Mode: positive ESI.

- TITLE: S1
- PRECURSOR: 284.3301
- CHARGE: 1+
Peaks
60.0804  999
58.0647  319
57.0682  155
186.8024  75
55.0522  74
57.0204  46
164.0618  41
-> [M]+ of C19H42N; probably cetrimonium, CCCCCCCCCCCCCCCC[N+](C)(C)C or a near isomer. Class: Organonitrogen compounds. Eluted at 181 s.
Chance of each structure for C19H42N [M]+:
  89% cetrimonium, CCCCCCCCCCCCCCCC[N+](C)(C)C
  11% not listed
Peak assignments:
  57.0682 C4H9+
  58.0647 C3H8N+
  60.0804 C3H10N+

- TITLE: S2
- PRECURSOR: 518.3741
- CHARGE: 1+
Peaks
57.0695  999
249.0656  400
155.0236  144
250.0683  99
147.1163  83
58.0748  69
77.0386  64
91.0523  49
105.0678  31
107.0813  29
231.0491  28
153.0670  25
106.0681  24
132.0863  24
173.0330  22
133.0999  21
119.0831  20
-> C31H53NO3P+; most likely C31H49O3P as [M+NH4]+. No structure assigned. Class: Benzene and substituted derivatives. Eluted at 190 s.
Peak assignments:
  57.0695 C4H9+
  77.0386 C6H5+
  91.0523 C7H7+
  147.1163 C11H15+
  249.0656 C13H14O3P+

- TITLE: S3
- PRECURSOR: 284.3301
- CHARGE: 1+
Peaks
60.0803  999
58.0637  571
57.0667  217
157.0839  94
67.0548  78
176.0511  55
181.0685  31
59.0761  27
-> [M]+ of C19H42N; probably cetrimonium, CCCCCCCCCCCCCCCC[N+](C)(C)C or a near isomer. Class: Organonitrogen compounds. Eluted at 181 s.
Chance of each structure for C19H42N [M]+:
  88% cetrimonium, CCCCCCCCCCCCCCCC[N+](C)(C)C
  12% not listed
Peak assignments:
  58.0637 C3H8N+
  60.0803 C3H10N+

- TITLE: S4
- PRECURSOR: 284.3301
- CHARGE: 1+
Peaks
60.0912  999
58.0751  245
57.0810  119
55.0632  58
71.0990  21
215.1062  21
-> The ion is C19H42N+. This scan alone may not settle the call. Much of the strong signal is not assigned to this ion. Eluted at 187 s.

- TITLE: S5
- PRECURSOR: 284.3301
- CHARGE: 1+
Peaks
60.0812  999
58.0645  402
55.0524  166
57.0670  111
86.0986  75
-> [M]+ of C19H42N; probably cetrimonium, CCCCCCCCCCCCCCCC[N+](C)(C)C or a near isomer. Class: Organonitrogen compounds. Eluted at 184 s.
Chance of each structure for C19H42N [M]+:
  89% cetrimonium, CCCCCCCCCCCCCCCC[N+](C)(C)C
  11% not listed
Peak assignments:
  55.0524 C4H7+
  58.0645 C3H8N+
  60.0812 C3H10N+

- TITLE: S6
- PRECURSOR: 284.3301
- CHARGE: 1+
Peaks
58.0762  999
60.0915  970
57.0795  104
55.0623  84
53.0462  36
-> The ion is C19H42N+. This scan alone may not settle the call. Much of the strong signal is not assigned to this ion. Eluted at 187 s.

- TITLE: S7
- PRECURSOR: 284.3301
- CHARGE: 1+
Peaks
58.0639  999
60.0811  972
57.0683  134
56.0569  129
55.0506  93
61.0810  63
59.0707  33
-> [M]+ of C19H42N; probably cetrimonium, CCCCCCCCCCCCCCCC[N+](C)(C)C or a near isomer. Class: Organonitrogen compounds. Eluted at 182 s.
Chance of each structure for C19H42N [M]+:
  89% cetrimonium, CCCCCCCCCCCCCCCC[N+](C)(C)C
  11% not listed
Peak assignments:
  57.0683 C4H9+
  58.0639 C3H8N+
  60.0811 C3H10N+

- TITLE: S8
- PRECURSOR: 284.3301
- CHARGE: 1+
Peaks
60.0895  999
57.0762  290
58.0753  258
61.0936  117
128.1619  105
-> Best ion formula, uncertain: C19H42N+. Much of the strong signal is not assigned to this ion. Eluted at 186 s.

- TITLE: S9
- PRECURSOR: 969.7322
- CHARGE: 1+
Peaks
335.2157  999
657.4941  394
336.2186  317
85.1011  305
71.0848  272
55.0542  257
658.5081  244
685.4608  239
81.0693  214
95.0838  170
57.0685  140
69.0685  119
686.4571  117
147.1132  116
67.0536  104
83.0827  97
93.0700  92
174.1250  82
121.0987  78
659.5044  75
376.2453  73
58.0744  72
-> Best ion formula, uncertain: C57H102NaO10+. Eluted at 185 s.
Peak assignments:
  55.0542 C4H7+
  57.0685 C4H9+
  67.0536 C5H7+
  69.0685 C5H9+
  71.0848 C5H11+
  81.0693 C6H9+
  85.1011 C6H13+
  93.0700 C7H9+
  335.2157 C18H32NaO4+
  685.4608 C39H66NaO8+

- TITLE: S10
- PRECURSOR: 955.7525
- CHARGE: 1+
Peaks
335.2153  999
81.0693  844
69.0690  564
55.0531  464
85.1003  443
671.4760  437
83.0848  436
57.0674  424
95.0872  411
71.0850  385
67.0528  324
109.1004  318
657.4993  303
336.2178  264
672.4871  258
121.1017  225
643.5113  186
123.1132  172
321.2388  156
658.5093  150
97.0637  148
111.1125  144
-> Best ion formula, uncertain: C57H104NaO9+. Eluted at 192 s.
Peak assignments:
  55.0531 C4H7+
  69.0690 C5H9+
  71.0850 C5H11+
  81.0693 C6H9+
  83.0848 C6H11+
  85.1003 C6H13+
  97.0637 C6H9O+
  109.1004 C8H13+
  121.1017 C9H13+
  335.2153 C18H32NaO4+
  657.4993 C39H70NaO6+

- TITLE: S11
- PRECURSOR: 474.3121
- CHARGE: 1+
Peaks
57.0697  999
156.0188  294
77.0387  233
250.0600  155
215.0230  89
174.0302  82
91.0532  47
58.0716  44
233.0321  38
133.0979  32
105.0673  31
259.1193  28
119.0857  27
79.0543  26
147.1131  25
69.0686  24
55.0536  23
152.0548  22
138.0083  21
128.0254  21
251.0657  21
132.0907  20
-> Best ion formula, uncertain: C28H45NO3P+. Class: Benzene and substituted derivatives. Eluted at 179 s.
Chance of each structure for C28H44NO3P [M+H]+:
  15% CC(C)(C)c1ccc(OP(N)(=O)Oc2ccc(C(C)(C)C)cc2C(C)(C)C)c(C(C)(C)C)c1 (in silico)
  85% not listed
Peak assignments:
  57.0697 C4H9+
  77.0387 C6H5+
  91.0532 C7H7+
  174.0302 C6H9NO3P+
  250.0600 C12H13NO3P+

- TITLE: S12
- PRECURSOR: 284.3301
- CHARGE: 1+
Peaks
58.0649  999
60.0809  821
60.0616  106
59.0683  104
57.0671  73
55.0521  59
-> [M]+ of C19H42N; probably cetrimonium, CCCCCCCCCCCCCCCC[N+](C)(C)C or a near isomer. Class: Organonitrogen compounds. Eluted at 180 s.
Chance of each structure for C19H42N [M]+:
  88% cetrimonium, CCCCCCCCCCCCCCCC[N+](C)(C)C
  12% not listed
Peak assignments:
  58.0649 C3H8N+
  60.0809 C3H10N+

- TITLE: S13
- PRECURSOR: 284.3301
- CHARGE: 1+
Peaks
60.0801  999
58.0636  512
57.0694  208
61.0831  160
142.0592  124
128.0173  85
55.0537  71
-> [M]+ of C19H42N; probably cetrimonium, CCCCCCCCCCCCCCCC[N+](C)(C)C or a near isomer. Class: Organonitrogen compounds. Eluted at 185 s.
Chance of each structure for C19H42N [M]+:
  89% cetrimonium, CCCCCCCCCCCCCCCC[N+](C)(C)C
  11% not listed
Peak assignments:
  55.0537 C4H7+
  57.0694 C4H9+
  58.0636 C3H8N+
  60.0801 C3H10N+

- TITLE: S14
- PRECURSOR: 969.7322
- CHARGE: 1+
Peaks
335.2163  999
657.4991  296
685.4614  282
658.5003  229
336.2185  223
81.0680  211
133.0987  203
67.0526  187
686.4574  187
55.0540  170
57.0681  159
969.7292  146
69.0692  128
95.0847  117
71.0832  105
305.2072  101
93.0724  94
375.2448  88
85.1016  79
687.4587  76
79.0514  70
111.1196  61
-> Best ion formula, uncertain: C57H102NaO10+. Eluted at 191 s.
Peak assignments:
  55.0540 C4H7+
  57.0681 C4H9+
  69.0692 C5H9+
  85.1016 C6H13+
  95.0847 C7H11+
  335.2163 C18H32NaO4+
  657.4991 C39H70NaO6+
  685.4614 C39H66NaO8+
  969.7292 precursor

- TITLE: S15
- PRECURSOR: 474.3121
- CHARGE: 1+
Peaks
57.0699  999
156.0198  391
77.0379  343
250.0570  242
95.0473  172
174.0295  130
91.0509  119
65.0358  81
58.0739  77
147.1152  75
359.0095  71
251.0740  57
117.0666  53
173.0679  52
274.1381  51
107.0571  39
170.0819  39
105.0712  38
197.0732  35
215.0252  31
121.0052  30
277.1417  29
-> Best ion formula, uncertain: C28H45NO3P+. Class: Benzene and substituted derivatives. Eluted at 180 s.
Chance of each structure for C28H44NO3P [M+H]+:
  15% CC(C)(C)c1ccc(OP(N)(=O)Oc2ccc(C(C)(C)C)cc2C(C)(C)C)c(C(C)(C)C)c1 (in silico)
  85% not listed
Peak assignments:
  57.0699 C4H9+
  77.0379 C6H5+
  147.1152 C11H15+
  174.0295 C6H9NO3P+

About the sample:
Organism: Antarctic bacteria
Mass spectrometer: Agilent QTOF
Medium: CGA
Treatment: lipopolysaccharide (LPS)
Study: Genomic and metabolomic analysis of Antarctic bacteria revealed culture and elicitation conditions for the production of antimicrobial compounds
